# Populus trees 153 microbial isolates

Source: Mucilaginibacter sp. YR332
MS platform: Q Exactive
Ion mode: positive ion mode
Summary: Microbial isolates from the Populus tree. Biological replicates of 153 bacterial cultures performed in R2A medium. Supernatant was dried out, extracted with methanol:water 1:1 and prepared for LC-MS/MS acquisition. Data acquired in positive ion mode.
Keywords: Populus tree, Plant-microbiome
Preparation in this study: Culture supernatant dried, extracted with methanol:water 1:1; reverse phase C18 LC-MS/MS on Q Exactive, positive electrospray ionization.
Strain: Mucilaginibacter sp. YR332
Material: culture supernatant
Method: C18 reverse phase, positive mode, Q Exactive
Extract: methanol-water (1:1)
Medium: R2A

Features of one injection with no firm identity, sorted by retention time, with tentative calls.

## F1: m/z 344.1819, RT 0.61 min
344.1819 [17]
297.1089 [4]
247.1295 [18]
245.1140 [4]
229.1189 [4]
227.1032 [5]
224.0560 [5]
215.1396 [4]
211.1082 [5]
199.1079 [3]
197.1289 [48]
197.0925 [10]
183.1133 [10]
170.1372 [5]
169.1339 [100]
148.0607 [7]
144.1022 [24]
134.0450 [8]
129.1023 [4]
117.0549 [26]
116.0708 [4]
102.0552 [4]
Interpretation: [M+H]+ of C15H25N3O6; a weak lead is Pro-Val-Glu, CC(C)C(NC(=O)C1CCCN1)C(=O)NC(CCC(=O)O)C(=O)O or something close to it. (p = 0.51).
Peak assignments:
- m/z 116.0708 C5H10NO2+
- m/z 117.0549 C5H9O3+
- m/z 134.0450 C4H8NO4+
- m/z 144.1022 C7H14NO2+
- m/z 148.0607 C5H10NO4+
- m/z 169.1339 C9H17N2O+
- m/z 183.1133 C9H15N2O2+
- m/z 197.0925 C9H13N2O3+
- m/z 197.1289 C10H17N2O2+
- m/z 211.1082 C10H15N2O3+
- m/z 215.1396 C10H19N2O3+
- m/z 227.1032 C10H15N2O4+
- m/z 245.1140 C10H17N2O5+
- m/z 247.1295 C10H19N2O5+
- m/z 344.1819 C15H26N3O6+ precursor

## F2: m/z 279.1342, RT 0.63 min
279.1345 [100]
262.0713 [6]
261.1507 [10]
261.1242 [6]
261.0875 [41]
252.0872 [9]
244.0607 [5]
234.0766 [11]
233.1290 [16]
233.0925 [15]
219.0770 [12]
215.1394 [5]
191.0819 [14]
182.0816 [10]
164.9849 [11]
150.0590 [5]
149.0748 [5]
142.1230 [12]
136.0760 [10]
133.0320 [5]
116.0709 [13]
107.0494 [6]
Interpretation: Ion formula C14H19N2O4+; adduct and structure open. (p = 0.99).
Peak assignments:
- m/z 107.0494 C7H7O+
- m/z 116.0709 C5H10NO2+
- m/z 136.0760 C8H10NO+
- m/z 142.1230 C8H16NO+
- m/z 182.0816 C9H12NO3+
- m/z 191.0819 C10H11N2O2+
- m/z 219.0770 C11H11N2O3+
- m/z 233.0925 C12H13N2O3+
- m/z 233.1290 C13H17N2O2+
- m/z 234.0766 C12H12NO4+
- m/z 261.1242 C14H17N2O3+
- m/z 279.1345 C14H19N2O4+ precursor

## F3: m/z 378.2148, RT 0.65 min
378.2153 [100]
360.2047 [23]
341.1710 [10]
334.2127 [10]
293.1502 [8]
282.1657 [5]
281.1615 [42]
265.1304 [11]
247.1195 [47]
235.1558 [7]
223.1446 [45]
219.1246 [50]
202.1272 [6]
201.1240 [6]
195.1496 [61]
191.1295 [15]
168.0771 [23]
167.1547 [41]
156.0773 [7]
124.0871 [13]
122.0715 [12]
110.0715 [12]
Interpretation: Best ion formula, uncertain: C18H28N5O4+. (p = 0.89).
Peak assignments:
- m/z 110.0715 C5H8N3+
- m/z 122.0715 C6H8N3+
- m/z 124.0871 C6H10N3+
- m/z 156.0773 C6H10N3O2+
- m/z 167.1547 C10H19N2+
- m/z 168.0771 C7H10N3O2+
- m/z 191.1295 C10H15N4+
- m/z 195.1496 C11H19N2O+
- m/z 201.1240 C9H17N2O3+
- m/z 219.1246 C11H15N4O+
- m/z 223.1446 C12H19N2O2+
- m/z 235.1558 C12H19N4O+
- m/z 247.1195 C12H15N4O2+
- m/z 265.1304 C12H17N4O3+
- m/z 281.1615 C13H21N4O3+
- m/z 293.1502 C15H21N2O4+
- m/z 360.2047 C18H26N5O3+
- m/z 378.2153 C18H28N5O4+ precursor

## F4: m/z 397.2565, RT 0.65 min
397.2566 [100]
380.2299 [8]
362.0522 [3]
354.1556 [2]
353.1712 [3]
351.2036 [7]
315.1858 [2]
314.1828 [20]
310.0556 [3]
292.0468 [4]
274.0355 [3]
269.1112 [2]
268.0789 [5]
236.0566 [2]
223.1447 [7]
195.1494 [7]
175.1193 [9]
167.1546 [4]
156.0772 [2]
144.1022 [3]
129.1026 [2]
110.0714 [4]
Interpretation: Best ion formula, uncertain: C18H33N6O4+. (p = 0.65).
Peak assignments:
- m/z 110.0714 C5H8N3+
- m/z 129.1026 C6H13N2O+
- m/z 144.1022 C7H14NO2+
- m/z 156.0772 C6H10N3O2+
- m/z 167.1546 C10H19N2+
- m/z 175.1193 C6H15N4O2+
- m/z 195.1494 C11H19N2O+
- m/z 223.1447 C12H19N2O2+
- m/z 269.1112 C10H15N5O4+•
- m/z 314.1828 C13H24N5O4+
- m/z 351.2036 C17H27N4O4+
- m/z 380.2299 C18H30N5O4+
- m/z 397.2566 C18H33N6O4+ precursor

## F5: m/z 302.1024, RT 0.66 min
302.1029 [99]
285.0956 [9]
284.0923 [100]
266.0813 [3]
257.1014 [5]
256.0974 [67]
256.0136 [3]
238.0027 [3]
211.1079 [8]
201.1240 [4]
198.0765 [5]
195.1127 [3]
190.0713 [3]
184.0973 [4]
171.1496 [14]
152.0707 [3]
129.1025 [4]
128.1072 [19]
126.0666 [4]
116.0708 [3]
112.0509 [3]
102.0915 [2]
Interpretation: Ion C16H16NO5+, likely [M+H]+ of C16H15NO5; structure open. (p = 0.89).
Peak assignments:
- m/z 198.0765 C9H12NO4+
- m/z 256.0974 C15H14NO3+
- m/z 284.0923 C16H14NO4+
- m/z 302.1029 C16H16NO5+ precursor

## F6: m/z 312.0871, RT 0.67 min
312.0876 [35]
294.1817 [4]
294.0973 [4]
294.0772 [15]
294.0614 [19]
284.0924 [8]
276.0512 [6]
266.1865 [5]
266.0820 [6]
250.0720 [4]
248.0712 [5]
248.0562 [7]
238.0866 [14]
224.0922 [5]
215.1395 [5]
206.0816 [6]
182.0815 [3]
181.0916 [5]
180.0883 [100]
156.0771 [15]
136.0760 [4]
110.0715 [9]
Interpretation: Ion formula C17H14NO5+; adduct and structure open. Another ion of the same compound would help confirm this.

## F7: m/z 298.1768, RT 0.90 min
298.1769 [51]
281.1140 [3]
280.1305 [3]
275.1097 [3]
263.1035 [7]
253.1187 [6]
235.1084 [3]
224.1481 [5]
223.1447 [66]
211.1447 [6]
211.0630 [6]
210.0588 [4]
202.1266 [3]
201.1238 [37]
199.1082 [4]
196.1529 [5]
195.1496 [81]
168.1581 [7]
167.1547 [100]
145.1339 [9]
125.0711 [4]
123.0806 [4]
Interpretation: Best ion formula, uncertain: C14H24N3O4+. (p = 0.52).
Peak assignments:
- m/z 145.1339 C7H17N2O+
- m/z 167.1547 C10H19N2+
- m/z 195.1496 C11H19N2O+
- m/z 201.1238 C9H17N2O3+
- m/z 211.1447 C11H19N2O2+
- m/z 223.1447 C12H19N2O2+
- m/z 253.1187 C12H17N2O4+
- m/z 298.1769 C14H24N3O4+ precursor

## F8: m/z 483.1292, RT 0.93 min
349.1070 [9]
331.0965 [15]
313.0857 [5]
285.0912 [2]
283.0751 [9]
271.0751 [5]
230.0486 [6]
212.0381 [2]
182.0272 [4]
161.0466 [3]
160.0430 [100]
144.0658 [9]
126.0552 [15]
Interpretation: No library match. No confident formula. Low-mass fragments fit 144.0658 C6H10NO3+, 126.0552 C6H8NO2+.

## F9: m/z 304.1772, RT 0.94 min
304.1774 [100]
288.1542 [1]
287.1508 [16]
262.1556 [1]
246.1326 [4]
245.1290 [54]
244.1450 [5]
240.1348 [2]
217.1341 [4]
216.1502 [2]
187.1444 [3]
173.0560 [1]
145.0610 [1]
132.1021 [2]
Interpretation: [M+H]+ of C15H21N5O2; a weak lead is N=C(N)NCCCC1NC(=O)C(Cc2ccccc2)NC1=O or something close to it. (p = 0.65).
Candidates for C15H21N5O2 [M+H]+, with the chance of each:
- N=C(N)NCCCC1NC(=O)C(Cc2ccccc2)NC1=O 0.65
- none of these 0.35
Peak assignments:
- m/z 187.1444 C9H19N2O2+
- m/z 217.1341 C13H17N2O+
- m/z 244.1450 C14H18N3O+
- m/z 245.1290 C14H17N2O2+
- m/z 287.1508 C15H19N4O2+
- m/z 304.1774 C15H22N5O2+ precursor

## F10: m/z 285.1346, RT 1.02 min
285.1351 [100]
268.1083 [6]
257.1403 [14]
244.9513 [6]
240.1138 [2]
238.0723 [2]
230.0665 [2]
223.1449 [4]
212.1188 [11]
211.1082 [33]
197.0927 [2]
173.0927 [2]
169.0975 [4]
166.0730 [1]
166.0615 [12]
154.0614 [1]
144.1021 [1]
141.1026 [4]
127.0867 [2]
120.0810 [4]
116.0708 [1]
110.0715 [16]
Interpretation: Best ion formula, uncertain: C15H17N4O2+. (p = 0.55).
Candidates, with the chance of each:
- CYCLO(-HIS-PHE), O=C1NC(Cc2cnc[nH]2)C(=O)NC1Cc1ccccc1 as [M+H]+ 0.27
- Phe-his, NC(Cc1ccccc1)C(=O)NC(Cc1cnc[nH]1)C(=O)O as [M+H-H2O]+ 0.09
- none of these 0.64
Peak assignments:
- m/z 110.0715 C5H8N3+
- m/z 120.0810 C8H10N+
- m/z 127.0867 C6H11N2O+
- m/z 141.1026 C7H13N2O+
- m/z 166.0615 C7H8N3O2+
- m/z 169.0975 C8H13N2O2+
- m/z 212.1188 C13H14N3+
- m/z 240.1138 C14H14N3O+
- m/z 257.1403 C14H17N4O+
- m/z 268.1083 C15H14N3O2+
- m/z 285.1351 C15H17N4O2+ precursor

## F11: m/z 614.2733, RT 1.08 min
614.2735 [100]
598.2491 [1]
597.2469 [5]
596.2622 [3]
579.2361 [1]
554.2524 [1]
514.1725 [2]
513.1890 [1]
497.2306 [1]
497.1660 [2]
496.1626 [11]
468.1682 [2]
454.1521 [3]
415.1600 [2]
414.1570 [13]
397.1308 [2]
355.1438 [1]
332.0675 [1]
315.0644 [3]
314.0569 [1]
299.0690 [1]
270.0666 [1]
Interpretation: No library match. No confident formula. Precursor loses NH3 to 597.2469, H2O to 596.2622.

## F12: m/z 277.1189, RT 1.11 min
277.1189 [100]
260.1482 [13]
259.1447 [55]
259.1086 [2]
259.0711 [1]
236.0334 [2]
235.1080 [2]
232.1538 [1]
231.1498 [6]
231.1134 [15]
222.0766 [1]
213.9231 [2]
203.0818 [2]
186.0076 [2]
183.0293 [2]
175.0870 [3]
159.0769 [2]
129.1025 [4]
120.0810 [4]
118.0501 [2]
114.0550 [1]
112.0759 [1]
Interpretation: Ion formula C14H17N2O4+; adduct and structure open.

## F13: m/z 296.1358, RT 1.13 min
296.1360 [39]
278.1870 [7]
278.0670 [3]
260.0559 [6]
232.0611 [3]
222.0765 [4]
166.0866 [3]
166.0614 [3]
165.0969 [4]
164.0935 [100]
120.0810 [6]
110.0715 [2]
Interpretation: [M+H]+ of C12H17N5O4; a weak lead is n6-ethyladenosine, CCNc1ncnc2c1ncn2C1OC(CO)C(O)C1O or something close to it. (p = 0.64).
Candidates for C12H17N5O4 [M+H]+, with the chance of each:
- N6,N6-Dimethyladenosine, CN(C)c1ncnc2c1ncn2C1OC(CO)C(O)C1O 0.16
- n6-ethyladenosine, CCNc1ncnc2c1ncn2C1OC(CO)C(O)C1O 0.03
- none of these 0.81
Peak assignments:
- m/z 120.0810 C8H10N+
- m/z 164.0935 C7H10N5+
- m/z 296.1360 C12H18N5O4+ precursor

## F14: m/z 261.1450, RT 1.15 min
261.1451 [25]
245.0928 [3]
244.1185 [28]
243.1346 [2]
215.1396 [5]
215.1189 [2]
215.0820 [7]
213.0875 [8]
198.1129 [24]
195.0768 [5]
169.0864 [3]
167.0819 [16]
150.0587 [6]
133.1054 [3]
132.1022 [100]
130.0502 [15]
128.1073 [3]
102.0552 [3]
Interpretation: Likely gamma-Glutamylleucine, CC(C)CC(NC(=O)CCC(N)C(=O)O)C(=O)O or a close isomer (C11H20N2O5, [M+H]+). (p = 0.72).
Candidates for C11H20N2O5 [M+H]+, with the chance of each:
- gamma-Glutamylleucine, CC(C)CC(NC(=O)CCC(N)C(=O)O)C(=O)O 0.28
- gamma-Glu-Ile, CCC(C)C(NC(=O)CCC(N)C(=O)O)C(=O)O 0.09
- none of these 0.63
Peak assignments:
- m/z 130.0502 C5H8NO3+
- m/z 132.1022 C6H14NO2+
- m/z 167.0819 C8H11N2O2+
- m/z 195.0768 C9H11N2O3+
- m/z 198.1129 C10H16NO3+
- m/z 213.0875 C9H13N2O4+
- m/z 215.1396 C10H19N2O3+
- m/z 244.1185 C11H18NO5+
- m/z 261.1451 C11H21N2O5+ precursor

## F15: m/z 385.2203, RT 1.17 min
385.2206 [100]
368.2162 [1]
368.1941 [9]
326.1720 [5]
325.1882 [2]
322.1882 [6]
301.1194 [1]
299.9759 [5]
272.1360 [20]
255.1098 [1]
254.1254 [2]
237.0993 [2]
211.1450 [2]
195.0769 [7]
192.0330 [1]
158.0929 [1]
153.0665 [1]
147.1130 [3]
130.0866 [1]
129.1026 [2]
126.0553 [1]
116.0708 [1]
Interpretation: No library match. No confident formula. Precursor loses NH3 to 368.1941. Low-mass fragments fit 158.0929 C6H12N3O2+, 153.0665 C7H9N2O2+, 147.1130 C6H15N2O2+, 130.0866 C6H12NO2+, 129.1026 C6H13N2O+, 126.0553 C6H8NO2+, 116.0708 C5H10NO2+.

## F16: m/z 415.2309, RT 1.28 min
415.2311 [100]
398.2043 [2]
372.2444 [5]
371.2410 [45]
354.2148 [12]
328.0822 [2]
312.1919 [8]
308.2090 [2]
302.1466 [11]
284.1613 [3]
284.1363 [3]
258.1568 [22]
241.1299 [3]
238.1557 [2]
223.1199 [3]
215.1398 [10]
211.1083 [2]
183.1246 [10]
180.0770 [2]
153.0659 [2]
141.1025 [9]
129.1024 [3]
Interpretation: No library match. Formula candidates: C17H31N6O6+ (score 0.38, explains 92%). Precursor loses CO2 to 371.2410. Low-mass fragments fit 141.1025 C7H13N2O+, 129.1024 C6H13N2O+.

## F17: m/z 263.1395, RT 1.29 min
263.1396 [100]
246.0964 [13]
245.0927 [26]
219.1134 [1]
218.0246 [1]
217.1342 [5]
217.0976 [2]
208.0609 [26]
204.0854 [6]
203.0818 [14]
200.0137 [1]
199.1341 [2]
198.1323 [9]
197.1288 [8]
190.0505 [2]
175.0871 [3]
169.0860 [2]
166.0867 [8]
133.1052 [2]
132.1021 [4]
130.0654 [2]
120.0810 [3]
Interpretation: Best ion formula, uncertain: C14H19N2O3+.

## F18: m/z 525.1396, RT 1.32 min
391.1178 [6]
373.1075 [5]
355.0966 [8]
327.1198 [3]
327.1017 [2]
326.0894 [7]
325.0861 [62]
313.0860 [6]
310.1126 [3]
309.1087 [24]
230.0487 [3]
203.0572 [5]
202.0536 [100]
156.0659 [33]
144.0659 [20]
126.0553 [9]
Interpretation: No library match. No confident formula. Low-mass fragments fit 156.0659 C7H10NO3+, 144.0659 C6H10NO3+, 126.0553 C6H8NO2+.

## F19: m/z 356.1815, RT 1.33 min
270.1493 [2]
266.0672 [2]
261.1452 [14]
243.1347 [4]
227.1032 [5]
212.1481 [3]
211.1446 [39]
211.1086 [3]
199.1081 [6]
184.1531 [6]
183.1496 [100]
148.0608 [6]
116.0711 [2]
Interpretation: Ion C16H26N3O6+, likely [M+H]+ of C16H25N3O6; structure open. This scan alone may not settle the call. (p = 0.81).
Peak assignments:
- m/z 148.0608 C5H10NO4+
- m/z 183.1496 C10H19N2O+
- m/z 199.1081 C9H15N2O3+
- m/z 211.1446 C11H19N2O2+
- m/z 227.1032 C10H15N2O4+
- m/z 243.1347 C11H19N2O4+
- m/z 261.1452 C11H21N2O5+

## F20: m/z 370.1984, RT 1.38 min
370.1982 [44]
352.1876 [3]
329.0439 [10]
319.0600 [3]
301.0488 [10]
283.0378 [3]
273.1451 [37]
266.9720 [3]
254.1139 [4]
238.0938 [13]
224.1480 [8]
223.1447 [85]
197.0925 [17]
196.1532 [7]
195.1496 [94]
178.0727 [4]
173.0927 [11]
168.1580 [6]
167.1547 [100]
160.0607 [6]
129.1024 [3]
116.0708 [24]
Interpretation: Best ion formula, uncertain: C17H28N3O6+. (p = 0.61).
Peak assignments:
- m/z 116.0708 C5H10NO2+
- m/z 160.0607 C6H10NO4+
- m/z 167.1547 C10H19N2+
- m/z 173.0927 C7H13N2O3+
- m/z 195.1496 C11H19N2O+
- m/z 197.0925 C9H13N2O3+
- m/z 223.1447 C12H19N2O2+
- m/z 273.1451 C12H21N2O5+
- m/z 370.1982 C17H28N3O6+ precursor

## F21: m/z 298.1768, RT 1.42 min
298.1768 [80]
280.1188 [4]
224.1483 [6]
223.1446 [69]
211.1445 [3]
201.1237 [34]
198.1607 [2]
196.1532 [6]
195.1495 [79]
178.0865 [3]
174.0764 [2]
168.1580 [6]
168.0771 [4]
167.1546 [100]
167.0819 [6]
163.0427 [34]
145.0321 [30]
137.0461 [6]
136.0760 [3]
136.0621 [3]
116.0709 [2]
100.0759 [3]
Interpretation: Best ion formula, uncertain: C14H24N3O4+. (p = 0.52).
Peak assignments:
- m/z 167.0819 C8H11N2O2+
- m/z 167.1546 C10H19N2+
- m/z 168.0771 C7H10N3O2+
- m/z 195.1495 C11H19N2O+
- m/z 201.1237 C9H17N2O3+
- m/z 223.1446 C12H19N2O2+
- m/z 298.1768 C14H24N3O4+ precursor

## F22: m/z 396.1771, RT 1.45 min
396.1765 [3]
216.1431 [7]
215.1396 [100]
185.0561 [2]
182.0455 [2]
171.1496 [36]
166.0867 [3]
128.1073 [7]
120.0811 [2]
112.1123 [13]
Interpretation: Best ion formula, uncertain: C18H26N3O7+. This scan alone may not settle the call. (p = 0.69).
Candidates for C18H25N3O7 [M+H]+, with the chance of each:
- Val-Asp-Tyr, CC(C)C(N)C(=O)NC(CC(=O)O)C(=O)NC(Cc1ccc(O)cc1)C(=O)O 0.11
- none of these 0.89
Peak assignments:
- m/z 112.1123 C7H14N+
- m/z 128.1073 C7H14NO+
- m/z 171.1496 C9H19N2O+
- m/z 215.1396 C10H19N2O3+
- m/z 396.1765 C18H26N3O7+ precursor
